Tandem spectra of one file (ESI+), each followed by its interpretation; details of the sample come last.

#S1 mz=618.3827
Abundant (above 30% of base peak)	227.1274 [C12H19O4+] / 125.0960 [C8H13O+] / 189.1122 [C9H17O4+] / 413.2535 [C22H37O7+] / 583.3489 [C31H51O10+ (H2O + NH3 lost)] / 97.1012 [C7H13+]
Less abundant (10-30%)	81.0699 [C6H9+] / 83.0856 [C6H11+] / 107.0853 [C8H11+] / 397.2213 [C21H33O7+]
ID: Ion formula probably C31H56NO11+. Eluted at 338 s.

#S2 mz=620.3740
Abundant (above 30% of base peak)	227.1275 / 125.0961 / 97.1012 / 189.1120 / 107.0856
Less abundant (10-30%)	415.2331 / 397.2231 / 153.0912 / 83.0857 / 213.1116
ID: Ion formula probably C28H59O12S+. What was isolated is the M+1 isotope of that ion. Estimated probability 0.55. Eluted at 339 s.

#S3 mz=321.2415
Abundant (above 30% of base peak)	275.2006 [C18H27O2+ (C2H6O lost)] / 107.0855 [C8H11+] / 321.2426 [C20H33O3+ (precursor)] / 93.0699 [C7H9+] / 133.1011 [C10H13+] / 95.0855 [C7H11+] / 149.0961 [C10H13O+] / 81.0700 [C6H9+] / 135.1167 [C10H15+] / 121.1010 [C9H13+]
ID: A weak lead: FA 18:4;O ethyl ester, C20H32O3, [M+H]+. Estimated probability 0.68. Eluted at 339 s.

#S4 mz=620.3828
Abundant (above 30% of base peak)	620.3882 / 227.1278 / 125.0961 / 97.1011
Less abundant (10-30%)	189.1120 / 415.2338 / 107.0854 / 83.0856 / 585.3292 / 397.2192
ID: Small ions: 125.0961 C8H13O+, 107.0854 C8H11+, 97.1011 C7H13+, 83.0856 C6H11+. Eluted at 339 s.

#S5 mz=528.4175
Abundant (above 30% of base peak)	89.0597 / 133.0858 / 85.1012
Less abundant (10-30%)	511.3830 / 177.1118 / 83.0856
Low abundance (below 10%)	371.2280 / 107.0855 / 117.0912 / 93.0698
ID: Small ions: 133.0858 C6H13O3+, 117.0912 C6H13O2+, 107.0855 C8H11+, 93.0698 C7H9+, 89.0597 C4H9O2+, 85.1012 C6H13+, 83.0856 C6H11+. Commonly read as 133.0858 (polyethylene glycol unit), 89.0597 (polyethylene glycol unit), though other structures fit. Eluted at 341 s.

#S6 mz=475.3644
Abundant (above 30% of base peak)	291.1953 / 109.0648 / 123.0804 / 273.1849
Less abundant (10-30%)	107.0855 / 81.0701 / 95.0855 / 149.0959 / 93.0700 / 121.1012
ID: Small ions: 123.0804 C8H11O+, 121.1012 C9H13+, 109.0648 C7H9O+, 107.0855 C8H11+, 95.0855 C7H11+, 93.0700 C7H9+, 81.0701 C6H9+. Candidate ion formulas, none certain: C27H47N4O3+, score 0.29. Eluted at 341 s.

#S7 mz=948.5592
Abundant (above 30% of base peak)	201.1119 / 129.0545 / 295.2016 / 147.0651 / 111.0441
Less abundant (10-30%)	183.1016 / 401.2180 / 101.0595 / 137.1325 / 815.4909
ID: Small ions: 137.1325 C10H17+, 111.0441 C6H7O2+. Eluted at 341 s.

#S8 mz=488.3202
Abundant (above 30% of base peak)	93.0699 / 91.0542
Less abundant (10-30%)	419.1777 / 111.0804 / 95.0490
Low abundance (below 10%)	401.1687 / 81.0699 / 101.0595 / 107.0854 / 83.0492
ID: Small ions: 111.0804 C7H11O+, 107.0854 C8H11+, 93.0699 C7H9+, 91.0542 C7H7+, 81.0699 C6H9+. Commonly read as 91.0542 (benzyl or tropylium), though other structures fit. Candidate ion formulas, none certain: C25H46NO8+, score 0.20. Eluted at 342 s.

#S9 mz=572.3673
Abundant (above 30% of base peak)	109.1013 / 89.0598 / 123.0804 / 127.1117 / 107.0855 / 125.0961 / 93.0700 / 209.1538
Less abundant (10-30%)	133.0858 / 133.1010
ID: Small ions: 133.1010 C10H13+, 127.1117 C8H15O+, 125.0961 C8H13O+, 123.0804 C8H11O+, 109.1013 C8H13+, 107.0855 C8H11+, 93.0700 C7H9+, 89.0598 C4H9O2+. Commonly read as 89.0598 (polyethylene glycol unit), though other structures fit. Candidate ion formulas, none certain: C28H56NNaO7P+, score 0.14. Eluted at 344 s.

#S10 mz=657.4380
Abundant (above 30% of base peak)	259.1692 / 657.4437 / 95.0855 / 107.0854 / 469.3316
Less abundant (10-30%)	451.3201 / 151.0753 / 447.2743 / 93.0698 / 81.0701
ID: Small ions: 107.0854 C8H11+, 95.0855 C7H11+, 93.0698 C7H9+, 81.0701 C6H9+. Candidate ion formulas, none certain: C39H61O8+, score 0.22. Eluted at 344 s.

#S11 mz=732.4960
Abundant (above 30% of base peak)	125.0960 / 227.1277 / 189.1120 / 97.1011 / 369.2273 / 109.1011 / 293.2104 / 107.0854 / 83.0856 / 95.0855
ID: Candidate ion formulas, none certain: C42H71NO7P+, score 0.50. If right, neutral C42H70NO7P, [M+H]+. If C42H71NO7P+: assigned ions: 293.2104 C18H29O3+, 227.1277 C12H19O4+, 189.1120 C9H17O4+, 125.0960 C8H13O+, 109.1011 C8H13+, 107.0854 C8H11+, 97.1011 C7H13+, 95.0855 C7H11+, 83.0856 C6H11+. Eluted at 345 s.

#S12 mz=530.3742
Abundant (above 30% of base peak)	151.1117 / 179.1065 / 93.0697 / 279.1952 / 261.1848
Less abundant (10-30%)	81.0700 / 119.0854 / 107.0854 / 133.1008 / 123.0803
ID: Small ions: 151.1117 C10H15O+, 133.1008 C10H13+, 119.0854 C9H11+, 107.0854 C8H11+, 93.0697 C7H9+, 81.0700 C6H9+. Eluted at 347 s.

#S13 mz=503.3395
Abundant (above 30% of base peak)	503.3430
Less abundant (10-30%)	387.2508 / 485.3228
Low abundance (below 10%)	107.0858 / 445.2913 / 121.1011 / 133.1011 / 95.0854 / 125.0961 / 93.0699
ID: Small ions: 133.1011 C10H13+, 125.0961 C8H13O+, 121.1011 C9H13+, 107.0858 C8H11+, 95.0854 C7H11+, 93.0699 C7H9+. Eluted at 347 s.

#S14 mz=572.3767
Abundant (above 30% of base peak)	109.1011 [C8H13+] / 127.1115 [C8H15O+] / 123.0803 [C8H11O+] / 209.1531 [C13H21O2+] / 107.0855 [C8H11+] / 89.0597 [C4H9O2+] / 125.0961 [C8H13O+] / 93.0698 [C7H9+] / 151.1117 [C10H15O+]
Less abundant (10-30%)	81.0700 [C6H9+]
ID: Ion C30H54NO9+, likely [M+NH4]+ of C30H50O9; structure open. A better scan would help confirm this. Estimated probability 0.72. Eluted at 348 s.

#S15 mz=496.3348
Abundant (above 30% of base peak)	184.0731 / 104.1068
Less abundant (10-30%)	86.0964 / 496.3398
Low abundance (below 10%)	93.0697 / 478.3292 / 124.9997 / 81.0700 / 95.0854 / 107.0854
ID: Small ions: 104.1068 C5H14NO+, 93.0697 C7H9+, 86.0964 C5H12N+. Commonly read as 104.1068 (choline), though other structures fit. Eluted at 350 s.

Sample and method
Organism listed for the study: Homo sapiens
MS platform: Q Exactive
Sample: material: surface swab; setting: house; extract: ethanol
Dataset: Homechem LCMS data
